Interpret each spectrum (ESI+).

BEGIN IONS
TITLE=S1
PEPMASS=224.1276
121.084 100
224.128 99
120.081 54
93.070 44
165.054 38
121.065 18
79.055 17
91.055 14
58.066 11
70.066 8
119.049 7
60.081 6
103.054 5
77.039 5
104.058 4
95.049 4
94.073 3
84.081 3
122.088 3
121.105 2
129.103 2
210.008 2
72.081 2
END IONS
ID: Fragments: 165.054 C9H9O3+, 121.065 C8H9O+, 120.081 C8H10N+, 93.070 C7H9+. Best ion formula, uncertain: C12H18NO3+. Estimated probability 0.82. tR 2.4 min. CE 40.

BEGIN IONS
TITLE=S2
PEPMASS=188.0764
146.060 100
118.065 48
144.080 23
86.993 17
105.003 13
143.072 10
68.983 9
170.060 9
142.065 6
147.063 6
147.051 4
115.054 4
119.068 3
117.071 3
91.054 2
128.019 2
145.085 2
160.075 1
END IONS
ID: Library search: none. No confident formula. The spectrum may be mixed. tR 2.9 min. CE 40.

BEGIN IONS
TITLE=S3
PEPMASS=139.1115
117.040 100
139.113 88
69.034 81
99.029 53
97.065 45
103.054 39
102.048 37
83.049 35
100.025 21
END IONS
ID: Composition C9H15O+; not identified further. tR 3.0 min. CE 40.

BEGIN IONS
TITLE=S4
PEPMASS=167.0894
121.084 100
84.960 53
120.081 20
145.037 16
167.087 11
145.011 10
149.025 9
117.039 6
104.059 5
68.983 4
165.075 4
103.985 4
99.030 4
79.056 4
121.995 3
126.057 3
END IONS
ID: Composition C9H12NO2+; not identified further. What was isolated is the M+1 isotope of that ion. tR 2.6 min. CE 40.

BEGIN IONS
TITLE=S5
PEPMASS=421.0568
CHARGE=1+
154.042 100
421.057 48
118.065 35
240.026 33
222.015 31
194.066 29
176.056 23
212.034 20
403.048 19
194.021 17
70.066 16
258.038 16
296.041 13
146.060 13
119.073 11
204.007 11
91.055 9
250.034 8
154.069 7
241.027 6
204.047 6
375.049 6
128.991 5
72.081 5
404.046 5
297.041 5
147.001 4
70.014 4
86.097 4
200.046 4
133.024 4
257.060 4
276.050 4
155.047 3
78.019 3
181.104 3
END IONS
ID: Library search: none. No confident formula. Neutral losses: H2O to 403.048. By mass alone: 118.065 C8H8N+, 91.055 C7H7+, 72.081 C4H10N+, 70.066 C4H8N+. Commonly read as 70.066 (proline immonium), though other structures fit. tR 2.8 min. CE 40.

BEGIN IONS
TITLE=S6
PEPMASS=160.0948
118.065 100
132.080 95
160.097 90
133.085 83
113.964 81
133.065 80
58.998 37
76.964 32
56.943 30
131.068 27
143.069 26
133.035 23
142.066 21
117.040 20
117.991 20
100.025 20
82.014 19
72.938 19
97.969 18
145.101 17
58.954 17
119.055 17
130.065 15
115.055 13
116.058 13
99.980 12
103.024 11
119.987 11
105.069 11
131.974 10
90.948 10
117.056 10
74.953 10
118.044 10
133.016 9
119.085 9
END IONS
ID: Composition C10H11N2+; not identified further. What was isolated is the M+1 isotope of that ion. The spectrum may be mixed. tR 2.7 min. CE 40.

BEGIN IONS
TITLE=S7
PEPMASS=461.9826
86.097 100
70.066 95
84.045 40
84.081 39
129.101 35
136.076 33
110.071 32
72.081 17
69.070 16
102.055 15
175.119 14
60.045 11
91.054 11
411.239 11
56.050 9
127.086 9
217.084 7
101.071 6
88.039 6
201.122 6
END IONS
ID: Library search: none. No confident formula. By mass alone: 136.076 C8H10NO+, 86.097 C5H12N+, 84.081 C5H10N+, 84.045 C4H6NO+, 70.066 C4H8N+. Commonly read as 136.076 (tyrosine immonium), 86.097 (leucine or isoleucine immonium), 84.081 (lysine or pipecolate immonium), though other structures fit. The spectrum may be mixed. tR 3.0 min. CE 40.

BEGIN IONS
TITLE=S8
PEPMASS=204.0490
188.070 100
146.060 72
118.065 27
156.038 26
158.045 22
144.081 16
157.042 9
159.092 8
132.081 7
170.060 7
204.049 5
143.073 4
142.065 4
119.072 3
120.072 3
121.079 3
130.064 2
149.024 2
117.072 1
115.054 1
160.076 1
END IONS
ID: Composition C6H7N5NaO2+; not identified further. Another ion of the same compound would help confirm this. Much of the strong signal is not assigned to this ion. tR 2.7 min. CE 40.

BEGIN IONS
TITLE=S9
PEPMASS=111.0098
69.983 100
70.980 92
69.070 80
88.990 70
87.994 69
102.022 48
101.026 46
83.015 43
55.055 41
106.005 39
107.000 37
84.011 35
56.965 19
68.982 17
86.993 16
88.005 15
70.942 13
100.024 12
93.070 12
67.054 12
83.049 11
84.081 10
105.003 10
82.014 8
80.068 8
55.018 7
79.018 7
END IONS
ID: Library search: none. No confident formula. Neutral losses: CO to 83.015. By mass alone: 79.018 C5H3O+. The spectrum may be mixed. tR 2.6 min. CE 40.

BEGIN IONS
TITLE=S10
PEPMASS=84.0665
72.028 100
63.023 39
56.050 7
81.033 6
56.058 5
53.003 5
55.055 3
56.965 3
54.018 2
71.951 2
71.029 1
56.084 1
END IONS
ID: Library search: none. No confident formula. The spectrum may be mixed. tR 3.0 min. CE 40.

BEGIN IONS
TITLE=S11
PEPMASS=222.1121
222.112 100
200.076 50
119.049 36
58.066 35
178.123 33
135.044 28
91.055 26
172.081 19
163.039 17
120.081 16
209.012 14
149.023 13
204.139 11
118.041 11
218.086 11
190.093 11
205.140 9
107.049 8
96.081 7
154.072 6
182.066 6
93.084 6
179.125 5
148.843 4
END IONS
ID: Composition C12H16NO3+; not identified further. Estimated probability 1.00. tR 3.0 min. CE 40.
Candidates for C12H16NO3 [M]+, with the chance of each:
  C[N+](C)(C)CC(=O)c1ccc(C(=O)O)cc1 (in silico) (14%)
  C[N+](C)(C)C(C(=O)O)C(=O)c1ccccc1 (in silico) (3%)
  other (83%)

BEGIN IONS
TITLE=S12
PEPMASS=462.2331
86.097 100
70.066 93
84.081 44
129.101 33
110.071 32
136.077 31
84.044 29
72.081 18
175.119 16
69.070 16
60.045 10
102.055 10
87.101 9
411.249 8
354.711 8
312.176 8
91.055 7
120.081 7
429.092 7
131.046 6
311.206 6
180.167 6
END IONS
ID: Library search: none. No confident formula. By mass alone: 110.071 C5H8N3+, 86.097 C5H12N+, 84.081 C5H10N+, 84.044 C4H6NO+, 70.066 C4H8N+. Commonly read as 110.071 (histidine immonium), 86.097 (leucine or isoleucine immonium), 84.081 (lysine or pipecolate immonium), though other structures fit. The spectrum may be mixed. tR 3.0 min. CE 40.

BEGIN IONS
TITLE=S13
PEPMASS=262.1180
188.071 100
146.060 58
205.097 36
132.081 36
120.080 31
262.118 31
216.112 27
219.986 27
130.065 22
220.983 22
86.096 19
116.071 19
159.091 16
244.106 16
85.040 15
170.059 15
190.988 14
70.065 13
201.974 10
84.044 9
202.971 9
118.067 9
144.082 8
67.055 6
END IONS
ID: Fragment formulas: 205.097 C11H13N2O2+, 188.071 C11H10NO2+, 146.060 C9H8NO+, 132.081 C9H10N+, 130.065 C9H8N+, 120.080 C8H10N+. Tentatively Glycyl-tryptophan, NCC(=O)NC(Cc1c[nH]c2ccccc12)C(=O)O or a related isomer (C13H15N3O3, [M+H]+). Likely class: Carboxylic acids and derivatives. Estimated probability 0.64. tR 3.1 min. CE 40.
Candidates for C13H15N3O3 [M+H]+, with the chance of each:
  Glycyl-tryptophan, NCC(=O)NC(Cc1c[nH]c2ccccc12)C(=O)O (64%)
  other (36%)

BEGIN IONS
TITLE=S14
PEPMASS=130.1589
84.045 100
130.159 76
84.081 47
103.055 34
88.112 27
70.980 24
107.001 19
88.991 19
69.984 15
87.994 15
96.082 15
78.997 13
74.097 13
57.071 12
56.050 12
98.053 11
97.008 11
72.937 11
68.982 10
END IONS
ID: Best ion formula, uncertain: C8H20N+. This spectrum alone may not be enough to confirm it. The spectrum may be mixed. tR 3.0 min. CE 40.

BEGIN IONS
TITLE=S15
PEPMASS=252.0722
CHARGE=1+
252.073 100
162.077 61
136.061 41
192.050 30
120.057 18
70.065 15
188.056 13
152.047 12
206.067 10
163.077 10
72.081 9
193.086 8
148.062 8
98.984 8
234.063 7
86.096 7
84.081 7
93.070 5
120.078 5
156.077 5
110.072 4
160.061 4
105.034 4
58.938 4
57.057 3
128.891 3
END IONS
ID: [M+H]+ of C9H9N5O4; best candidate, uncertain: 2-(9H-purin-6-ylamino)butanedioic acid, O=C(O)CC(Nc1ncnc2[nH]cnc12)C(=O)O. tR 2.5 min. CE 40.

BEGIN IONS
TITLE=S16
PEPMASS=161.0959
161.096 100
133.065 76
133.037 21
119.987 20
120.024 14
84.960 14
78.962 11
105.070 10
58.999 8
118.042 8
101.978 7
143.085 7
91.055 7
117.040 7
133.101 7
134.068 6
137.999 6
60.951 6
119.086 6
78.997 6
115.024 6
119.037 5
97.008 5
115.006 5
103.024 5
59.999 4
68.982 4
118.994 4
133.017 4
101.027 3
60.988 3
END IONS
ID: Fragments: 143.085 C11H11+, 133.101 C10H13+, 133.065 C9H9O+, 119.086 C9H11+, 105.070 C8H9+, 91.055 C7H7+. C11H13O+; most likely C11H12O as [M+H]+. No structure assigned. Estimated probability 0.83. tR 2.6 min. CE 40.
Candidates, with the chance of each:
  Ethyl 3-phenylpropionate, CCOC(=O)CCc1ccccc1 as [M+H-H2O]+ (7%)
  1-(4-prop-2-enylphenyl)ethanone, C=CCc1ccc(C(C)=O)cc1 as [M+H]+ (4%)
  other (89%)

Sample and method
Sample origin: Homo sapiens
Acquired on: Thermo Q Exactive HF-X Orbitrap
Method: positive ion mode
Material: gastric cancer cells
Strain: SNU-668 Erastin-resistant
Genotype: ESRP1 knockdown (shRNA)
Sample: chromatography: Reversed phase; ACQUITY UPLC HSS T3 (100 x 2.1 mm, 1.8 µm); treatment: Knockout
Title: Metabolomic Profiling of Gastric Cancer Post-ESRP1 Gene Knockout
